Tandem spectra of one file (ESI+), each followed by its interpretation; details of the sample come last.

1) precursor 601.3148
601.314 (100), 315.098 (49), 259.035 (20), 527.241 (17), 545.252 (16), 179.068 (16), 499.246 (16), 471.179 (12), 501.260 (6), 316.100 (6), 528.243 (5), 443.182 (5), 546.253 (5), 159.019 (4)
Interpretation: C28H51NaO10P+; most likely C28H51O10P as [M+Na]+. No structure assigned. This scan alone may not settle the call. Eluted at 476 s.
Assigned peaks: m/z 159.019 C4H9NaO3P+; m/z 179.068 C8H12NaO3+; m/z 443.182 C19H33NaO8P+; m/z 471.179 C20H33NaO9P+; m/z 527.241 C24H41NaO9P+ (C4H10O lost); m/z 545.252 C24H43NaO10P+ (C4H8 lost); m/z 601.314 precursor

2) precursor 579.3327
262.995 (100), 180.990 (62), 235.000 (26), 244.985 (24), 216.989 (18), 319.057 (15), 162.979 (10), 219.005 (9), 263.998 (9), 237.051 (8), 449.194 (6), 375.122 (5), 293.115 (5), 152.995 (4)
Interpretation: C28H52O10P+; most likely C28H51O10P as [M+H]+. No structure assigned. This scan alone may not settle the call. Eluted at 478 s.
Assigned peaks: m/z 152.995 C3H6O5P+; m/z 162.979 C4H4O5P+; m/z 180.990 C4H6O6P+; m/z 216.989 C7H6O6P+; m/z 219.005 C7H8O6P+; m/z 235.000 C7H8O7P+; m/z 237.051 C8H14O6P+; m/z 244.985 C8H6O7P+; m/z 449.194 C20H34O9P+
Candidates for C28H51O10P [M+H]+, with the chance of each: 0.13 CCCCOC(=O)CC(C(=O)OCCCC)P(=O)(OCCCC)C(CC(=O)OCCCC)C(=O)OCCCC (in silico); 0.87 something else

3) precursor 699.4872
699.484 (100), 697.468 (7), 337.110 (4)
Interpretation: Tentative composition C40H68NaO8+. This scan alone may not settle the call. Eluted at 531 s.

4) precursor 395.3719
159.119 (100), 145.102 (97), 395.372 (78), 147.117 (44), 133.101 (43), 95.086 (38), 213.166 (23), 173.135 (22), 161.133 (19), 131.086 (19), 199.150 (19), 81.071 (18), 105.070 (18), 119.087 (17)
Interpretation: Tentative composition C29H47+. Likely class: Steroids and steroid derivatives. This scan alone may not settle the call. Eluted at 538 s.
Assigned peaks: m/z 81.071 C6H9+; m/z 95.086 C7H11+; m/z 105.070 C8H9+; m/z 119.087 C9H11+; m/z 131.086 C10H11+; m/z 133.101 C10H13+; m/z 145.102 C11H13+; m/z 147.117 C11H15+; m/z 159.119 C12H15+; m/z 161.133 C12H17+; m/z 173.135 C13H17+; m/z 199.150 C15H19+; m/z 213.166 C16H21+; m/z 395.372 precursor
Candidates, with the chance of each: 0.13 Ikshusterol, CCC(CCC(C)C1CCC2C3C(O)C=C4CC(O)CCC4(C)C3CCC12C)C(C)C as [M+H-2H2O]+; 0.03 Stigmast-4-ene-3,6-diol, CCC(CCC(C)C1CCC2C3CC(O)C4=CC(O)CCC4(C)C3CCC12C)C(C)C as [M+H-2H2O]+; 0.03 CCC(CCC(C)C1CCC2C3C=CC4=CC=CCC4(C)C3CCC12C)C(C)C as [M+H]+; 0.81 something else

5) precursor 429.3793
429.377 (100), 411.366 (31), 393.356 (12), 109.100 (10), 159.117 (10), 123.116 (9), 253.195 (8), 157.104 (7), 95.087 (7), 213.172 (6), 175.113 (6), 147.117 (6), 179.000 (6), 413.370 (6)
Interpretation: Mass differences fit H2O to 411.366, 2 H2O to 393.356. Small ions: 95.087 C7H11+. Candidate ion formulas, none certain: C23H49N4O3+, score 0.12. Eluted at 548 s.

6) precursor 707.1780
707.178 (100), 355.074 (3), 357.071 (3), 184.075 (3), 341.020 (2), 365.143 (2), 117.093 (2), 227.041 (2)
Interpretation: Likely siloxane background ion. This scan alone may not settle the call. Eluted at 559 s.

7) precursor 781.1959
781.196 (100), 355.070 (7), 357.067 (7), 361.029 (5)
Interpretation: Likely siloxane background ion. This scan alone may not settle the call. Eluted at 589 s.

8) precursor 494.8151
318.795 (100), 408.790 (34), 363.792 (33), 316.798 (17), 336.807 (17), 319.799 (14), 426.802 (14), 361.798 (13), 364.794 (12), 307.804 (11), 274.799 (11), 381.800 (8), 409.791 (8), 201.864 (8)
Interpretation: Likely inorganic or metal-containing ion. Eluted at 602 s.

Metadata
Source: Homo sapiens
MS platform: maXis
Preparation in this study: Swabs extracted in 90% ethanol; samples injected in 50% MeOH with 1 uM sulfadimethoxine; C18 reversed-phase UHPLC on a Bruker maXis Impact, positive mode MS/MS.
Material: vaginal swab
Method: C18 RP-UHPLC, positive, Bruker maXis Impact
Clinical group: pregnant
Treatment: after probiotic supplement
Title: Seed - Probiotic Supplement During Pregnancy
